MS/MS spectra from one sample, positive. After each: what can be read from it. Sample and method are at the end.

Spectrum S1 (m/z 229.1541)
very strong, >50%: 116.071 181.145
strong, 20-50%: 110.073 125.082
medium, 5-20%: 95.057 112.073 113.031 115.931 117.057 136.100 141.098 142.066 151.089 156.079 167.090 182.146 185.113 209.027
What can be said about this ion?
Best ion formula, uncertain: C11H21N2O3+. A better scan would help confirm this. Retention 88 s.

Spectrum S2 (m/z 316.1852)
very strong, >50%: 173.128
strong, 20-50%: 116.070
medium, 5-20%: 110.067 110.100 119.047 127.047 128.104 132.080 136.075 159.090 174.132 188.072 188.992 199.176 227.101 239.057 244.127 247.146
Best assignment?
Low-mass fragments fit 132.080 C9H10N+, 116.070 C5H10NO2+. Retention 103 s.

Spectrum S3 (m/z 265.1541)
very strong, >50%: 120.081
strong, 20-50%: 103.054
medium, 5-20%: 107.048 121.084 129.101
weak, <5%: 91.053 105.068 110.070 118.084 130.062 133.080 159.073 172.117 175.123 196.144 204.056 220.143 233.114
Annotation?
[M+H]+ of C14H20N2O3; a weak lead is Phenylalanylvaline, CC(C)C(NC(=O)C(N)Cc1ccccc1)C(=O)O or something close to it. Likely class: Carboxylic acids and derivatives. Retention 104 s.
Candidates for C14H20N2O3 [M+H]+, with the chance of each: Phenylalanylvaline, CC(C)C(NC(=O)C(N)Cc1ccccc1)C(=O)O 63%; other 37%

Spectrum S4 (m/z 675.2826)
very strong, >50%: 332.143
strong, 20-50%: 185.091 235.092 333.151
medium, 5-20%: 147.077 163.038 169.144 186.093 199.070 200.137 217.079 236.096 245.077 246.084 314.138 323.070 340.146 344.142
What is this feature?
Likely formula C27H42N6O14 ([M+H]+, ion C27H43N6O14+). Likely class: Polypeptides. A better scan would help confirm this. Retention 85 s.

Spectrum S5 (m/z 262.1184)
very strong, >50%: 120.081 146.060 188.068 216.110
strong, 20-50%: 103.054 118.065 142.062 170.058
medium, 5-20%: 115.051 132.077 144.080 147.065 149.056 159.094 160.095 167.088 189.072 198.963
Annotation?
[M+H]+ of C13H15N3O3; a weak lead is Glycyl-tryptophan, NCC(=O)NC(Cc1c[nH]c2ccccc12)C(=O)O or something close to it. Retention 106 s.

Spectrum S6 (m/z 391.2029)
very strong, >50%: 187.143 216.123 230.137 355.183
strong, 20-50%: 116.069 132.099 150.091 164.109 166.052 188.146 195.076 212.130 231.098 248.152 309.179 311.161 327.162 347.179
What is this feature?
Precursor loses 2 H2O to 355.183. Low-mass fragments fit 116.069 C5H10NO2+. Retention 86 s.

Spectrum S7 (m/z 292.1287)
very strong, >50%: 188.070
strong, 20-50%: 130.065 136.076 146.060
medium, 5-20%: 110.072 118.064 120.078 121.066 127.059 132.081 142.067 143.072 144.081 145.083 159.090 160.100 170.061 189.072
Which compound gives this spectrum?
[M+H]+ of C14H17N3O4; a weak lead is NC(CO)C(=O)NC(Cc1c[nH]c2ccccc12)C(=O)O or something close to it. Likely class: Carboxylic acids and derivatives. Retention 98 s.
Candidates for C14H17N3O4 [M+H]+, with the chance of each: NC(CO)C(=O)NC(Cc1c[nH]c2ccccc12)C(=O)O 63%; other 37%

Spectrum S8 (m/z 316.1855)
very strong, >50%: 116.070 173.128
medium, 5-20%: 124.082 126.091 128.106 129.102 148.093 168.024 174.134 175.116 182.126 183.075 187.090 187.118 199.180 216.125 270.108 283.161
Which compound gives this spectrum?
Best ion formula, uncertain: C14H26N3O5+. Retention 95 s.
Candidates for C14H25N3O5 [M+H]+, with the chance of each: Thr-Val-Pro, CC(C)C(NC(=O)C(N)C(C)O)C(=O)N1CCCC1C(=O)O 14%; Ser-Leu-Pro, CC(C)CC(NC(=O)C(N)CO)C(=O)N1CCCC1C(=O)O 7%; Leu-Ser-Pro, CC(C)CC(N)C(=O)NC(CO)C(=O)N1CCCC1C(=O)O 6%; Ser-Ile-Pro, CCC(C)C(NC(=O)C(N)CO)C(=O)N1CCCC1C(=O)O 5%; Val-Thr-Pro, CC(C)C(N)C(=O)NC(C(=O)N1CCCC1C(=O)O)C(C)O 5%; other 63%

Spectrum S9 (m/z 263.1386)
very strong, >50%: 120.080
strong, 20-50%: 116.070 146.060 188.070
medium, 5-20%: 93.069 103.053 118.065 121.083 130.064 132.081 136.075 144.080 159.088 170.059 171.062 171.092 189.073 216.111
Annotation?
Best ion formula, uncertain: C14H19N2O3+. Likely class: Carboxylic acids and derivatives. Retention 118 s.

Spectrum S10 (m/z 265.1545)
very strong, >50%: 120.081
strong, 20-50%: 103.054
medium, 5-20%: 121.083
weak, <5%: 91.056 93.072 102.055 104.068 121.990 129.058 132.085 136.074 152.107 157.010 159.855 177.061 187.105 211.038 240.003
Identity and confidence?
Likely formula C14H20N2O3 ([M+H]+, ion C14H21N2O3+). Likely class: Carboxylic acids and derivatives. A better scan would help confirm this. Retention 94 s.
Candidates for C14H20N2O3 [M+H]+, with the chance of each: Phenylalanylvaline, CC(C)C(NC(=O)C(N)Cc1ccccc1)C(=O)O 17%; other 83%

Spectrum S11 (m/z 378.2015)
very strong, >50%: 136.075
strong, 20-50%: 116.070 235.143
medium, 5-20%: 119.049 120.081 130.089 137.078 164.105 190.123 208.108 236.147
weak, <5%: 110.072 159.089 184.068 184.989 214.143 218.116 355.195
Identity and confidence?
[M+H]+ of C19H27N3O5; probably Tyr-Val-Pro, CC(C)C(NC(=O)C(N)Cc1ccc(O)cc1)C(=O)N1CCCC1C(=O)O or a near isomer. Likely class: Carboxylic acids and derivatives. Retention 109 s.
Candidates for C19H27N3O5 [M+H]+, with the chance of each: Tyr-Val-Pro, CC(C)C(NC(=O)C(N)Cc1ccc(O)cc1)C(=O)N1CCCC1C(=O)O 74%; other 26%

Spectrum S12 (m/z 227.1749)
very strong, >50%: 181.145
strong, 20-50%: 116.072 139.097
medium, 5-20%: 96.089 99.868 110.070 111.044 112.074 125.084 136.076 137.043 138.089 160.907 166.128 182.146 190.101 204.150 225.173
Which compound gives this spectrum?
Best ion formula, uncertain: C12H23N2O2+. Retention 91 s.

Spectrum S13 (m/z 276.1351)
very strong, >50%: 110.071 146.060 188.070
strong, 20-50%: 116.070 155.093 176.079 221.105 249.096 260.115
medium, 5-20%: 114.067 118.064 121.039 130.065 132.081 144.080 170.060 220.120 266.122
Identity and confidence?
Best ion formula, uncertain: C14H18N3O3+. Retention 111 s.
Candidates for C14H17N3O3 [M+H]+, with the chance of each: Alanyl-tryptophan, CC(N)C(=O)NC(Cc1c[nH]c2ccccc12)C(=O)O 31%; other 69%

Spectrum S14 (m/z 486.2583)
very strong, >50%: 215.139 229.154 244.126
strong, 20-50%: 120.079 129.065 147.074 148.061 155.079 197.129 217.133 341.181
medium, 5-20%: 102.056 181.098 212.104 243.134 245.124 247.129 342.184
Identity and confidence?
Likely formula C21H35N5O8 ([M+H]+, ion C21H36N5O8+). A better scan would help confirm this. Retention 87 s.

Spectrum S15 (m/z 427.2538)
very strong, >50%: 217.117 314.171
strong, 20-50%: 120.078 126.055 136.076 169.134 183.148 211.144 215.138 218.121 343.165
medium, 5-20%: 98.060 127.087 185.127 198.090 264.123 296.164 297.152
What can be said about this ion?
Likely formula C20H34N4O6 ([M+H]+, ion C20H35N4O6+). Likely class: Polypeptides. A better scan would help confirm this. Retention 101 s.
Candidates for C20H34N4O6 [M+H]+, with the chance of each: CCC(C)C(N)C(=O)N1CCCC1C(=O)N1CCCC1C(=O)NC(C(=O)O)C(C)O (in silico) 7%; CC(C)CC(N)C(=O)N1CCCC1C(=O)N1CCCC1C(=O)NC(C(=O)O)C(C)O (in silico) 4%; other 89%

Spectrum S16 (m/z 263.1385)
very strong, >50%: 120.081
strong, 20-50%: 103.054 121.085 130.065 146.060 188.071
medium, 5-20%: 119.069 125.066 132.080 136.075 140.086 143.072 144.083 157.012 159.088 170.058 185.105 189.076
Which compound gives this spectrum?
[M+H]+ of C14H18N2O3; a weak lead is CC(CO)NC(Cc1c[nH]c2ccccc12)C(=O)O or something close to it. Retention 112 s.
Candidates for C14H18N2O3 [M+H]+, with the chance of each: CC(CO)NC(Cc1c[nH]c2ccccc12)C(=O)O 10%; Prolylyphenylalanine, O=C(O)C(Cc1ccccc1)NC(=O)C1CCCN1 6%; 2-(2-hydroxypropylamino)-3-(1H-indol-3-yl)propanoic acid, CC(O)CNC(Cc1c[nH]c2ccccc12)C(=O)O 4%; other 80%

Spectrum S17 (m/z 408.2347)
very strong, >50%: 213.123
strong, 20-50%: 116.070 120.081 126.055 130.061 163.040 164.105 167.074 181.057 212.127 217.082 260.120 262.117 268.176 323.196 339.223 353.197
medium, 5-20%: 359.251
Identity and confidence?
Low-mass fragments fit 126.055 C6H8NO2+, 120.081 C8H10N+, 116.070 C5H10NO2+. Possible markers: 120.081 (phenylalanine immonium). Retention 116 s.

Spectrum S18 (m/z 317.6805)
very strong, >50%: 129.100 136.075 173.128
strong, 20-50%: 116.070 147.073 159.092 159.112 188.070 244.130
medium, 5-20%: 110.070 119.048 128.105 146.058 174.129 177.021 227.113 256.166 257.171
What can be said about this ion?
Low-mass fragments fit 116.070 C5H10NO2+, 110.070 C5H8N3+. Possible markers: 110.070 (histidine immonium). Retention 130 s.

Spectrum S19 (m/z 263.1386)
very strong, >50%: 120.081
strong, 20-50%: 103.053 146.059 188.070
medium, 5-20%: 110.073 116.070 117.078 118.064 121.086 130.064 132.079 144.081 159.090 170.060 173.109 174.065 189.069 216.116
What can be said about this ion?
Likely formula C14H18N2O3 ([M+H]+, ion C14H19N2O3+). A better scan would help confirm this. Retention 114 s.

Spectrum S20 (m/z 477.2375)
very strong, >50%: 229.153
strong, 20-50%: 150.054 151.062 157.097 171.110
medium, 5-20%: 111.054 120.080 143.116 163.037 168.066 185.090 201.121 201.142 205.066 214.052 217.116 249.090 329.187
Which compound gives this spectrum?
Likely formula C20H36N4O7S ([M+H]+, ion C20H37N4O7S+). A better scan would help confirm this. Retention 106 s.

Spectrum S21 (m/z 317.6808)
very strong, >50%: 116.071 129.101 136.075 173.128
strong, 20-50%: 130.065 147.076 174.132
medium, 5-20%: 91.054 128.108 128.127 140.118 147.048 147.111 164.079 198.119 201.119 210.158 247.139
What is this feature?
Low-mass fragments fit 116.071 C5H10NO2+, 91.054 C7H7+. Possible markers: 91.054 (benzyl or tropylium). Retention 124 s.

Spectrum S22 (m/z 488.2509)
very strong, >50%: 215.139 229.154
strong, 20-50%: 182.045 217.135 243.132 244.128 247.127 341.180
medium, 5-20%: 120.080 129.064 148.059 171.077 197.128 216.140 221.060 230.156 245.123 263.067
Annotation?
Low-mass fragments fit 120.080 C8H10N+. Possible markers: 120.080 (phenylalanine immonium). Retention 103 s.

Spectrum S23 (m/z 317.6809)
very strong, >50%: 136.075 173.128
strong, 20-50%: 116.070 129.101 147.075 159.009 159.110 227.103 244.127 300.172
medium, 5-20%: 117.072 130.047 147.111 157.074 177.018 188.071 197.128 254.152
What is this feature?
Low-mass fragments fit 116.070 C5H10NO2+. Retention 127 s.

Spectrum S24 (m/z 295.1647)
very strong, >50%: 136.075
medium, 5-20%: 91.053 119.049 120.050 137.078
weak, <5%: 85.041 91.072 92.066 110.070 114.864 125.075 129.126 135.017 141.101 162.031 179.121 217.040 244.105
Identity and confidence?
Likely formula C15H22N2O4 ([M+H]+, ion C15H23N2O4+). Likely class: Carboxylic acids and derivatives. A better scan would help confirm this. Retention 133 s.

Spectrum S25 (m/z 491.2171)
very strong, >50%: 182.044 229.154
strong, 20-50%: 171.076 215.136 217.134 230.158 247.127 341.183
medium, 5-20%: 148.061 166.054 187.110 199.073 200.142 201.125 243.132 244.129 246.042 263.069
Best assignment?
Likely formula C20H34N4O8S ([M+H]+, ion C20H35N4O8S+). Likely class: Polypeptides. Retention 92 s.

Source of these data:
Organisms in the study include: Homo sapiens, Rattus norvegicus
MS platform: maXis
Preparation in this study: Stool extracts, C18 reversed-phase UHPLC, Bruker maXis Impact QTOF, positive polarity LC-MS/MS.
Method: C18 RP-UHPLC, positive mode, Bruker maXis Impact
Material: stool
Data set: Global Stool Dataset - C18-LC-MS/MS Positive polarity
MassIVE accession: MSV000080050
